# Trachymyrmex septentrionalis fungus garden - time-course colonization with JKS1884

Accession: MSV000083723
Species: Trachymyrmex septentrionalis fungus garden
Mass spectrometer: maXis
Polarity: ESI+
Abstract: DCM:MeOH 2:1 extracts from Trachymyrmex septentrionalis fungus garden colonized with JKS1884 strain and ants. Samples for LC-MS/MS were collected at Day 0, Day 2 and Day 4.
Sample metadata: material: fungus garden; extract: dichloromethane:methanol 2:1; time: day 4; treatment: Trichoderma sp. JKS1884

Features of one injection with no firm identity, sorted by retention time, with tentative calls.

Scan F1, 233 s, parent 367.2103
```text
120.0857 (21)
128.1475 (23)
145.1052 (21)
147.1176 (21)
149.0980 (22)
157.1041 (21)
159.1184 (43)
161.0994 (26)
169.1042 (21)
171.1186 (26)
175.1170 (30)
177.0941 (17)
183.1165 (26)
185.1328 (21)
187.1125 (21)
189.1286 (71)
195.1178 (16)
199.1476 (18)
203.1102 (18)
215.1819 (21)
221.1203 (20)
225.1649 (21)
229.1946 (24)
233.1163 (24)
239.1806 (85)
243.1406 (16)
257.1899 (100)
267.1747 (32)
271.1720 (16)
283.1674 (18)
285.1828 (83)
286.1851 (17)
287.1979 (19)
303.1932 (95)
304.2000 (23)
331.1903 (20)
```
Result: Composition C20H31O6+; not identified further. A better scan would help confirm this.

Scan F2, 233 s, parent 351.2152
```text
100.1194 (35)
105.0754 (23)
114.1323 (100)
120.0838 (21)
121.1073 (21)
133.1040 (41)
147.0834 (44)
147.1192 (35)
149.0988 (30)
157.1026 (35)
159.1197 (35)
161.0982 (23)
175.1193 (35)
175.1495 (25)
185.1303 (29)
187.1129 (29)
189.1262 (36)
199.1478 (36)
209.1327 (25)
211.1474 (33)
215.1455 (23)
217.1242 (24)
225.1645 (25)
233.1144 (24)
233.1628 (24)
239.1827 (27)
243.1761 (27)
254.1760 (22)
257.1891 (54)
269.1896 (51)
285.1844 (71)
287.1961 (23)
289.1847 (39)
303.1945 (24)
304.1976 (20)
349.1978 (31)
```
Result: C20H31O5+; most likely C20H30O5 as [M+H]+. No structure assigned. Much of the strong signal is not assigned to this ion.

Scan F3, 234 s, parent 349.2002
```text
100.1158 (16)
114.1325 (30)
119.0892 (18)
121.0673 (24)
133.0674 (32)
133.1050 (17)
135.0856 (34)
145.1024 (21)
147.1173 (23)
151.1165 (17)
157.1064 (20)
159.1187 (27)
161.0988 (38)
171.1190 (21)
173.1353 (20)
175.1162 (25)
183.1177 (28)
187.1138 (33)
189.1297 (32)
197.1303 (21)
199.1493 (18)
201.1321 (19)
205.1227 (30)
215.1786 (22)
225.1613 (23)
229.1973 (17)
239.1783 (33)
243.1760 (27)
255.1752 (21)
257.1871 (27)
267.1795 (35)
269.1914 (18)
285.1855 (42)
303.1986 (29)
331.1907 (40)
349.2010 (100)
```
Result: C20H29O5+; most likely C20H28O5 as [M+H]+. No structure assigned.

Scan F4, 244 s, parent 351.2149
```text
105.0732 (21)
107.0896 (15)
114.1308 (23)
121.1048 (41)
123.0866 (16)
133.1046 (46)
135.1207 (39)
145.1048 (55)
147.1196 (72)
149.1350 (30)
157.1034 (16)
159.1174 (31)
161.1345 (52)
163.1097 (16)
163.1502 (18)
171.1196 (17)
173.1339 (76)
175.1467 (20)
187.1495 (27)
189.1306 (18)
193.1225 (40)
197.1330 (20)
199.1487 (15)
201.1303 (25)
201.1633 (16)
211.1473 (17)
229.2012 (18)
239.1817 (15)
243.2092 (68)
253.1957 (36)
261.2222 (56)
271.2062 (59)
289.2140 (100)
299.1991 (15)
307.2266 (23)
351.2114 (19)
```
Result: Composition C20H31O5+; not identified further. A better scan would help confirm this.

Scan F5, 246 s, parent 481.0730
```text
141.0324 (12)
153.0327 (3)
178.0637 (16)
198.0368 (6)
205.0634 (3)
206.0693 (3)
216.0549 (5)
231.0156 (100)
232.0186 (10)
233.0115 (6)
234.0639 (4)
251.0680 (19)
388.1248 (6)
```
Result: C20H21N2O8S2+; most likely C20H20N2O8S2 as [M+H]+. No structure assigned. (p = 0.81).
Candidates for C20H20N2O8S2 [M+H]+, with the chance of each: Gliovirin, COc1ccc(C2SSC34CC56OC5C=CC(O)C6ON3C(=O)C2NC4=O)c(O)c1OC, p=18%; COc1ccc(C2SC3NC(=O)C4(CC56OC5C=CC(O)C6ON4C3=O)S2)c(O)c1OC, p=6%; other, p=76%
Peaks: 178.0637 C10H10O3+•

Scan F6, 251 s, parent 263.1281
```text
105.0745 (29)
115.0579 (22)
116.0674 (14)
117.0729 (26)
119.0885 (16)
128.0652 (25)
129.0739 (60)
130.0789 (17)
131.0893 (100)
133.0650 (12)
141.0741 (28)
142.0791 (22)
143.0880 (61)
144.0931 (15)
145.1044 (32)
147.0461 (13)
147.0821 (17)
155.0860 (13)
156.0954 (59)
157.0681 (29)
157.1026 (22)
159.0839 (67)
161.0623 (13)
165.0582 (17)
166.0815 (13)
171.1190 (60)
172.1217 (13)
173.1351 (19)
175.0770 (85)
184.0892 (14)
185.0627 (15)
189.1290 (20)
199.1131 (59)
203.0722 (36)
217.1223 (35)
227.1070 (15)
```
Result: Ion formula probably C15H19O4+. Another ion of the same compound would help confirm this. Much of the strong signal is not assigned to this ion.

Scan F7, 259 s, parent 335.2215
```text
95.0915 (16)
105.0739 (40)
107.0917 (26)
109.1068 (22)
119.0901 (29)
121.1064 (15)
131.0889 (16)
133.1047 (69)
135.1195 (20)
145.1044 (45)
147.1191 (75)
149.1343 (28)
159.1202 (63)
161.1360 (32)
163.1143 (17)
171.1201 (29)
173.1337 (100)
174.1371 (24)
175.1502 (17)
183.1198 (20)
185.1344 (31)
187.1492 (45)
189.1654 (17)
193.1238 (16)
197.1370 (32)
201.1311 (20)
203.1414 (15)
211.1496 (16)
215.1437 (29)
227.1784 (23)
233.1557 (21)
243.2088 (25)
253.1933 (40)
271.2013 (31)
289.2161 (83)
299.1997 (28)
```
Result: Composition C20H31O4+; not identified further. A better scan would help confirm this. Much of the strong signal is not assigned to this ion.

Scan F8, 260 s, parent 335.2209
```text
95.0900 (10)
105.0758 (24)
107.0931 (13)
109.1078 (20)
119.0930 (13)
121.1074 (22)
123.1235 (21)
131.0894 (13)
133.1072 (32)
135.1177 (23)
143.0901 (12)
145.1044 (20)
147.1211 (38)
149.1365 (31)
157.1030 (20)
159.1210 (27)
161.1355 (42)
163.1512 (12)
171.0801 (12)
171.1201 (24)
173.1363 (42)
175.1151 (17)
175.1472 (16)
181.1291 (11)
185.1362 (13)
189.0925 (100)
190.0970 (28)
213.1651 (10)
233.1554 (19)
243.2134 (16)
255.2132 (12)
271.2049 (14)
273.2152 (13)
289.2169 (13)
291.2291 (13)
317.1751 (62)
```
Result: Composition C20H31O4+; not identified further. A better scan would help confirm this. Much of the strong signal is not assigned to this ion.

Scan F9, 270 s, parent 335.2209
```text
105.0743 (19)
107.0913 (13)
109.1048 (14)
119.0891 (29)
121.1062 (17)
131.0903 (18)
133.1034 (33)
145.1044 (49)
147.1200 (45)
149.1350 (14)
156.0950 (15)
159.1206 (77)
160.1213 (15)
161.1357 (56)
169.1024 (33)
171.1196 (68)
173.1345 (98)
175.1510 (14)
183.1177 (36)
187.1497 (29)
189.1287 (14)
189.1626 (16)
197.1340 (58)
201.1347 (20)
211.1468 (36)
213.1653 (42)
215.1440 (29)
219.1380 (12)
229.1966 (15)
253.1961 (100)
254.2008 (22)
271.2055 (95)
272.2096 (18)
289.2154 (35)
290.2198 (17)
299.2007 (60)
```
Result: Composition C20H31O4+; not identified further. Another ion of the same compound would help confirm this.

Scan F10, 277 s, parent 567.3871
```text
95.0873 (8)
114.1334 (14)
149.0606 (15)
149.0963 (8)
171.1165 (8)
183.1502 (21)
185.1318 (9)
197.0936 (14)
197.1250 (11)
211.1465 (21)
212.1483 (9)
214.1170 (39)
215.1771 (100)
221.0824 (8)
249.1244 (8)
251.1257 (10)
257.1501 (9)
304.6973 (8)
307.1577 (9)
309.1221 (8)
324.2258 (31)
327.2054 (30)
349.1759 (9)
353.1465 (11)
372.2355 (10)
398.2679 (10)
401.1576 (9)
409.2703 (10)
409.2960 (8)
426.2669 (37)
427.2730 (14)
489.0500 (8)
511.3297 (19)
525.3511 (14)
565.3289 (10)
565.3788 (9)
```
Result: Neutral losses: C4H8 to 511.3297.

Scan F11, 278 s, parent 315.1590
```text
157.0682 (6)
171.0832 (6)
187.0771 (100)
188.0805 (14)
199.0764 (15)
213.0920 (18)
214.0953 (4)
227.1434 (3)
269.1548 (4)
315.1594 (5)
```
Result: Tentatively CC(=O)c1ccc2c(c1)C(=O)CC1C(C)(C(=O)O)CCCC21C (C19H22O4, [M+H]+). Likely class: Prenol lipids. (p = 0.60).
Candidates for C19H22O4 [M+H]+, with the chance of each: CC(=O)c1ccc2c(c1)C(=O)CC1C(C)(C(=O)O)CCCC21C, p=60%; other, p=40%
Peaks: 315.1594 C19H23O4+ (precursor); 213.0920 C14H13O2+; 199.0764 C13H11O2+; 187.0771 C12H11O2+

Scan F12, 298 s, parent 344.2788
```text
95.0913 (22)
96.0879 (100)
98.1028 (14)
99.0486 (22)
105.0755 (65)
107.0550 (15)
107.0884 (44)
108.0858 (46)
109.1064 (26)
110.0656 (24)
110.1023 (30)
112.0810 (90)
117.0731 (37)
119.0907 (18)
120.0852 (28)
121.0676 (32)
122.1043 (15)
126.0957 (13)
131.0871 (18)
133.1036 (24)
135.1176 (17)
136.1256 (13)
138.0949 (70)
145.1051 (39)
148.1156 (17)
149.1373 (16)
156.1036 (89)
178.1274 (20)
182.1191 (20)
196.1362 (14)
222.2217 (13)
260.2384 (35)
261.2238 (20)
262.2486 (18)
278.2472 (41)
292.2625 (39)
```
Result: Composition C19H38NO4+; not identified further. A better scan would help confirm this. Much of the strong signal is not assigned to this ion.

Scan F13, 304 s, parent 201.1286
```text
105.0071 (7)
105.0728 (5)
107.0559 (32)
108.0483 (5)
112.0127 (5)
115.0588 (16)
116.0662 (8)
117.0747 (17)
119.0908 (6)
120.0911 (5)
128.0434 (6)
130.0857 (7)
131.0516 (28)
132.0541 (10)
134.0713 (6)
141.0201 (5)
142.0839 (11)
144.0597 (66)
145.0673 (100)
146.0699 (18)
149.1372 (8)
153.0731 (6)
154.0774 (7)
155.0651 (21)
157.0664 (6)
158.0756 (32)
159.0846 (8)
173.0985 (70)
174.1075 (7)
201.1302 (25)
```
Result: Neutral losses: C2H4 to 173.0985, C4H8 to 145.0673.

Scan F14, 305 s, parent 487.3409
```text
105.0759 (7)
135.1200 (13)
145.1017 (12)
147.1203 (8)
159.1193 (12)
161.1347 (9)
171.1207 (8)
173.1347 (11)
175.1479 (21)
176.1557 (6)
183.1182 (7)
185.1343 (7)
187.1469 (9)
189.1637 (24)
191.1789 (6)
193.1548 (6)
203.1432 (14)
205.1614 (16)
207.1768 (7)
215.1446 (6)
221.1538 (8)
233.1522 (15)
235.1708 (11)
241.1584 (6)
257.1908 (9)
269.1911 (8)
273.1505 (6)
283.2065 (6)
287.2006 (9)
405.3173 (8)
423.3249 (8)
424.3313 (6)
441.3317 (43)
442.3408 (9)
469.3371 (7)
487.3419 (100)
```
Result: Composition C30H47O5+; not identified further. A better scan would help confirm this.

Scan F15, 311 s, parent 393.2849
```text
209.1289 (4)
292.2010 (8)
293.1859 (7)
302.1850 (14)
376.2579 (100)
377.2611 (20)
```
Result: Ion formula probably C21H37N4O3+. Another ion of the same compound would help confirm this.
